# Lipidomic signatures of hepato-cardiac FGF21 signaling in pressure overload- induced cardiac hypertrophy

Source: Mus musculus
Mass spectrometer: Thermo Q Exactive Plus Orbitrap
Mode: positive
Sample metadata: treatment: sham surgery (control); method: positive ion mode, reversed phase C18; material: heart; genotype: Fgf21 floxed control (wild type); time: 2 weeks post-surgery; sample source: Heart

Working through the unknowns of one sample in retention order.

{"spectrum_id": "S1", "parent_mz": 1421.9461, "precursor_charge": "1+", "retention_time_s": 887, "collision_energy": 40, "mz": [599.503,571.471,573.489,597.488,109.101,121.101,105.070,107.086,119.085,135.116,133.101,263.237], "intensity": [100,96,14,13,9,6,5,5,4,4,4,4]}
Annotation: Composition C79H139O17P2+; not identified further. Some main peaks are unassigned, so the spectrum may be mixed.

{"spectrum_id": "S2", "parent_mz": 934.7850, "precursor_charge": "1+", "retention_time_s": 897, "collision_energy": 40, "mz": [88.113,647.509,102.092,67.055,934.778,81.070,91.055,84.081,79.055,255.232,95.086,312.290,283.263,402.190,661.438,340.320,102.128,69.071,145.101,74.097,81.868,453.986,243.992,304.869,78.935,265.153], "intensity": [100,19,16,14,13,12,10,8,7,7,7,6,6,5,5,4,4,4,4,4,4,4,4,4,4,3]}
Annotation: Tentative composition C60H104NO6+.
Peaks: 934.778 C60H104NO6+ precursor; 647.509 C43H67O4+; 340.320 C21H42NO2+; 312.290 C19H38NO2+; 283.263 C18H35O2+; 255.232 C16H31O2+; 95.086 C7H11+; 91.055 C7H7+; 81.070 C6H9+; 79.055 C6H7+; 69.071 C5H9+; 67.055 C5H7+

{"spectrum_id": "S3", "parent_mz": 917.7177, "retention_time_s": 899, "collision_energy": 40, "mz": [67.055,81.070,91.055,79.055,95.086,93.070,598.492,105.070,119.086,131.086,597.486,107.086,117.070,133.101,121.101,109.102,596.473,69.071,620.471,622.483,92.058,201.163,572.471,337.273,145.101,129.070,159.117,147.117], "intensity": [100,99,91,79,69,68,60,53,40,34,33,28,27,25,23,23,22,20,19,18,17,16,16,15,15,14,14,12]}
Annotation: Low-mass fragments fit 159.117 C12H15+, 147.117 C11H15+, 145.101 C11H13+, 133.101 C10H13+, 131.086 C10H11+, 129.070 C10H9+, 121.101 C9H13+, 119.086 C9H11+, 117.070 C9H9+, 109.102 C8H13+, 107.086 C8H11+, 105.070 C8H9+, 95.086 C7H11+, 93.070 C7H9+, 91.055 C7H7+, 81.070 C6H9+, 79.055 C6H7+, 69.071 C5H9+, 67.055 C5H7+. The spectrum may be mixed.

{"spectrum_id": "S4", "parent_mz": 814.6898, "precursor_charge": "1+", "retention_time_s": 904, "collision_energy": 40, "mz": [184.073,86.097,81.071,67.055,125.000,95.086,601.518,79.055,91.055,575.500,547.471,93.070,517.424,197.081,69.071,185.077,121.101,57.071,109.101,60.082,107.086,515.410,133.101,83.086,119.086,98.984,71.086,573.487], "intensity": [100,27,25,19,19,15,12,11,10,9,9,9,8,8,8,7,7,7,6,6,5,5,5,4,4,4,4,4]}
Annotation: Low-mass fragments fit 121.101 C9H13+, 109.101 C8H13+, 107.086 C8H11+, 95.086 C7H11+, 93.070 C7H9+, 91.055 C7H7+, 86.097 C5H12N+, 81.071 C6H9+, 79.055 C6H7+, 69.071 C5H9+, 67.055 C5H7+, 60.082 C3H10N+, 57.071 C4H9+.

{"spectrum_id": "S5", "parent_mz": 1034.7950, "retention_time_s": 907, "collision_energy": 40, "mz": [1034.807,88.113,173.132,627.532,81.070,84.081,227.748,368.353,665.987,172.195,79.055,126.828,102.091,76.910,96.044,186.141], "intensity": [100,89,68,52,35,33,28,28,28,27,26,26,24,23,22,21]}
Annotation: Low-mass fragments fit 173.132 C13H17+, 88.113 C5H14N+, 84.081 C5H10N+, 81.070 C6H9+, 79.055 C6H7+. The spectrum may be mixed.

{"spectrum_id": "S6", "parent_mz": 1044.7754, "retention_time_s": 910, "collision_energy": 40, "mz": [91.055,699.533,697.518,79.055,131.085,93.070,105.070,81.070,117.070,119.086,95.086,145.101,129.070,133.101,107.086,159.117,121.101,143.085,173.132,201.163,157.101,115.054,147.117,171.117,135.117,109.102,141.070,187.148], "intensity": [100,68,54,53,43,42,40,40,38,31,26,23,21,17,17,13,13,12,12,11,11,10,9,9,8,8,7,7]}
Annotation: Low-mass fragments fit 173.132 C13H17+, 171.117 C13H15+, 159.117 C12H15+, 157.101 C12H13+, 147.117 C11H15+, 145.101 C11H13+, 143.085 C11H11+, 141.070 C11H9+, 135.117 C10H15+, 133.101 C10H13+, 131.085 C10H11+, 129.070 C10H9+, 121.101 C9H13+, 119.086 C9H11+, 117.070 C9H9+, 115.054 C9H7+, 109.102 C8H13+, 107.086 C8H11+, 105.070 C8H9+, 95.086 C7H11+, 93.070 C7H9+, 91.055 C7H7+, 81.070 C6H9+, 79.055 C6H7+. The spectrum may be mixed.

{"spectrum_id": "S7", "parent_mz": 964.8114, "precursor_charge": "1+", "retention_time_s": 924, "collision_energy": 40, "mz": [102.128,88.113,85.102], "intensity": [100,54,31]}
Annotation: Tentative composition C62H108NO6+. The selected precursor is its M+2 isotope peak.

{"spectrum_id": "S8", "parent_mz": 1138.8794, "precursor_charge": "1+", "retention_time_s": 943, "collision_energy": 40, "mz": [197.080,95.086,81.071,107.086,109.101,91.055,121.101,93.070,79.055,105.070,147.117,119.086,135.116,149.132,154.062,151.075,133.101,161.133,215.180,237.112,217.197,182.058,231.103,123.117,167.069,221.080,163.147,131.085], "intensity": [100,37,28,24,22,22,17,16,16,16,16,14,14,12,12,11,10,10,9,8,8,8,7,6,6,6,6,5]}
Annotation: Low-mass fragments fit 161.133 C12H17+, 149.132 C11H17+, 147.117 C11H15+, 135.116 C10H15+, 133.101 C10H13+, 123.117 C9H15+, 121.101 C9H13+, 119.086 C9H11+, 109.101 C8H13+, 107.086 C8H11+, 105.070 C8H9+, 95.086 C7H11+, 93.070 C7H9+, 91.055 C7H7+, 81.071 C6H9+, 79.055 C6H7+.

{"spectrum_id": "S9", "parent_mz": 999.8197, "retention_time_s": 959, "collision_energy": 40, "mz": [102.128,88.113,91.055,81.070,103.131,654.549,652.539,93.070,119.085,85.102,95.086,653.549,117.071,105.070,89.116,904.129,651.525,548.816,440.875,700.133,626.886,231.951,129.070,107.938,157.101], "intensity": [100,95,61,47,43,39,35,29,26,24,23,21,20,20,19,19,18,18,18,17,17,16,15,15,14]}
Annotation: Tentative composition C65H108NO6+. The selected precursor is its M+1 isotope peak.

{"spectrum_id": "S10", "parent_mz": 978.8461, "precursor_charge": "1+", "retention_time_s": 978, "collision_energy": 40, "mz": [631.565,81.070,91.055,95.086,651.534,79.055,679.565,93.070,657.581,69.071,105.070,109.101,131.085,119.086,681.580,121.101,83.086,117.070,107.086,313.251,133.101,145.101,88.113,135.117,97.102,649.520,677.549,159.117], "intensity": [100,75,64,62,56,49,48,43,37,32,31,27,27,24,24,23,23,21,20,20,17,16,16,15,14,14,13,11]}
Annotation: Tentative composition C61H113NNaO6+. This ion alone may not settle the call.
Peaks: 679.565 C43H76NaO4+; 677.549 C43H74NaO4+; 651.534 C41H72NaO4+; 649.520 C41H70NaO4+; 313.251 C20H34NaO+; 159.117 C12H15+; 145.101 C11H13+; 135.117 C10H15+; 133.101 C10H13+; 131.085 C10H11+; 121.101 C9H13+; 119.086 C9H11+; 117.070 C9H9+; 109.101 C8H13+; 107.086 C8H11+; 105.070 C8H9+; 97.102 C7H13+; 95.086 C7H11+; 93.070 C7H9+; 91.055 C7H7+; 88.113 C5H14N+; 83.086 C6H11+; 81.070 C6H9+; 79.055 C6H7+; 69.071 C5H9+

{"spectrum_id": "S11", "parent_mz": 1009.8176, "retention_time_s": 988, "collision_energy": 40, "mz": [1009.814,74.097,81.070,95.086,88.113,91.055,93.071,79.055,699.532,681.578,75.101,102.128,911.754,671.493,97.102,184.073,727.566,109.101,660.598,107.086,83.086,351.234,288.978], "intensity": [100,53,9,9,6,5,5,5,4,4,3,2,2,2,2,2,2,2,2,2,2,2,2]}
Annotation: Low-mass fragments fit 95.086 C7H11+, 93.071 C7H9+, 91.055 C7H7+, 88.113 C5H14N+, 81.070 C6H9+, 79.055 C6H7+, 74.097 C4H12N+.

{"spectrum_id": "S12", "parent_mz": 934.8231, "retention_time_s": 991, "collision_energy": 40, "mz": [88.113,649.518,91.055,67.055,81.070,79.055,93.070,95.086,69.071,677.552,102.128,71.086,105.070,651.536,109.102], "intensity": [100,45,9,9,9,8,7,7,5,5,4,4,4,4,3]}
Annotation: Tentative composition C61H108NO5+. The spectrum may be mixed.
Peaks: 677.552 C45H73O4+; 649.518 C43H69O4+; 95.086 C7H11+; 93.070 C7H9+; 91.055 C7H7+; 81.070 C6H9+; 79.055 C6H7+; 71.086 C5H11+; 69.071 C5H9+; 67.055 C5H7+

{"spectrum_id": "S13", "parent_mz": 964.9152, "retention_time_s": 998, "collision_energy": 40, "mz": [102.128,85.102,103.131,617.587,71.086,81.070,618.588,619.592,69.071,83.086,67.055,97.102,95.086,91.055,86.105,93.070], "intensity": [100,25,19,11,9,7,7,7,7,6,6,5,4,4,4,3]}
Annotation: Tentative composition C61H120NO6+. The selected precursor is its M+2 isotope peak. The spectrum may be mixed.

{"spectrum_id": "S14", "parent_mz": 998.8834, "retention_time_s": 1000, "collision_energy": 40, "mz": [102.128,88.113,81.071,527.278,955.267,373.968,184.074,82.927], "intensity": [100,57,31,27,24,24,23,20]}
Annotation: Low-mass fragments fit 102.128 C6H16N+, 88.113 C5H14N+, 81.071 C6H9+. The spectrum may be mixed.

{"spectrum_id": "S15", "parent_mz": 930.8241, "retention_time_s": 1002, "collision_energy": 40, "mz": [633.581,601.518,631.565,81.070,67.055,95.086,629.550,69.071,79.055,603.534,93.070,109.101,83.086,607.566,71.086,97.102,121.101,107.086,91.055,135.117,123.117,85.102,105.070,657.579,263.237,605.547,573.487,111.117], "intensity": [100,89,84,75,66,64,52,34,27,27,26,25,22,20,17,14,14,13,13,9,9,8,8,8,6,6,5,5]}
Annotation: Low-mass fragments fit 135.117 C10H15+, 123.117 C9H15+, 121.101 C9H13+, 109.101 C8H13+, 107.086 C8H11+, 105.070 C8H9+, 97.102 C7H13+, 95.086 C7H11+, 93.070 C7H9+, 91.055 C7H7+, 85.102 C6H13+, 83.086 C6H11+, 81.070 C6H9+, 79.055 C6H7+, 71.086 C5H11+, 69.071 C5H9+, 67.055 C5H7+.

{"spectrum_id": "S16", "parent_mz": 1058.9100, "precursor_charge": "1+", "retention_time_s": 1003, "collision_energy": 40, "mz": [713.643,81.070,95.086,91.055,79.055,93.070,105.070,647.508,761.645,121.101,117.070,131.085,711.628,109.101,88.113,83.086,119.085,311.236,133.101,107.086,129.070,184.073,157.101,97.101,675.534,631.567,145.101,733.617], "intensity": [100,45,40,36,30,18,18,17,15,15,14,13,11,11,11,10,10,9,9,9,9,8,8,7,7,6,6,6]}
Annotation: Tentative composition C69H120NO6+.
Peaks: 761.645 C51H85O4+; 733.617 C49H81O4+; 713.643 C47H85O4+; 711.628 C47H83O4+; 675.534 C45H71O4+; 647.508 C43H67O4+; 631.567 C41H75O4+; 311.236 C22H31O+; 157.101 C12H13+; 145.101 C11H13+; 133.101 C10H13+; 131.085 C10H11+; 129.070 C10H9+; 121.101 C9H13+; 119.085 C9H11+; 117.070 C9H9+; 109.101 C8H13+; 107.086 C8H11+; 105.070 C8H9+; 97.101 C7H13+; 95.086 C7H11+; 93.070 C7H9+; 91.055 C7H7+; 83.086 C6H11+; 81.070 C6H9+; 79.055 C6H7+

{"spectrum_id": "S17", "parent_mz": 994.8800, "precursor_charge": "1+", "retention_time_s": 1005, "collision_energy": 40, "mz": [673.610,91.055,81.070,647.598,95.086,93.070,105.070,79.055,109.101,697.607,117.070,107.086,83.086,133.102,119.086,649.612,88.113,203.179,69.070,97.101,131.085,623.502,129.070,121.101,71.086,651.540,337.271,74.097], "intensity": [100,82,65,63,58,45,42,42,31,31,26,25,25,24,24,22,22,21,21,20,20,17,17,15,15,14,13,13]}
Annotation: Composition C64H116NO6+; not identified further.
Peaks: 651.540 C43H71O4+; 649.612 C42H81O4+; 647.598 C42H79O4+; 623.502 C41H67O4+; 203.179 C15H23+; 133.102 C10H13+; 131.085 C10H11+; 129.070 C10H9+; 121.101 C9H13+; 119.086 C9H11+; 117.070 C9H9+; 109.101 C8H13+; 107.086 C8H11+; 105.070 C8H9+; 97.101 C7H13+; 95.086 C7H11+; 93.070 C7H9+; 91.055 C7H7+; 83.086 C6H11+; 81.070 C6H9+; 79.055 C6H7+; 71.086 C5H11+; 69.070 C5H9+

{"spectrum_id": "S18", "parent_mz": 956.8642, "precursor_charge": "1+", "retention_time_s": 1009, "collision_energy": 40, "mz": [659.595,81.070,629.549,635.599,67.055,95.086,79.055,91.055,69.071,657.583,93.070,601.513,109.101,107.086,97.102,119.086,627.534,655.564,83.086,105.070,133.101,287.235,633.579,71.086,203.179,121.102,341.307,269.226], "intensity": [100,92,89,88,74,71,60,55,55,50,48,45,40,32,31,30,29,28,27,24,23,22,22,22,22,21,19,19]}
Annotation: Composition C61H114NO6+; not identified further. Likely class: Glycerolipids.
Peaks: 657.583 C43H77O4+; 655.564 C43H75O4+; 635.599 C41H79O4+; 627.534 C41H71O4+; 341.307 C21H41O3+; 269.226 C20H29+; 203.179 C15H23+; 133.101 C10H13+; 121.102 C9H13+; 119.086 C9H11+; 109.101 C8H13+; 107.086 C8H11+; 105.070 C8H9+; 97.102 C7H13+; 95.086 C7H11+; 93.070 C7H9+; 91.055 C7H7+; 83.086 C6H11+; 81.070 C6H9+; 79.055 C6H7+; 71.086 C5H11+; 69.071 C5H9+; 67.055 C5H7+

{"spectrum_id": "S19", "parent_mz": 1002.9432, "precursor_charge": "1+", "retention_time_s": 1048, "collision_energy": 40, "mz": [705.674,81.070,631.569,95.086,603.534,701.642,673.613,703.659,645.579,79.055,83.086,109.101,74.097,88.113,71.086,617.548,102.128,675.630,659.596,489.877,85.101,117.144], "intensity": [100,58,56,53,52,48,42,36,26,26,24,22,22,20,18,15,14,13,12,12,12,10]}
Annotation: Tentative composition C64H124NO6+. The call may need more than this one scan.
Peaks: 705.674 C46H89O4+; 703.659 C46H87O4+; 675.630 C44H83O4+; 673.613 C44H81O4+; 659.596 C43H79O4+; 631.569 C41H75O4+; 603.534 C39H71O4+; 109.101 C8H13+; 95.086 C7H11+; 85.101 C6H13+; 83.086 C6H11+; 81.070 C6H9+; 79.055 C6H7+; 71.086 C5H11+
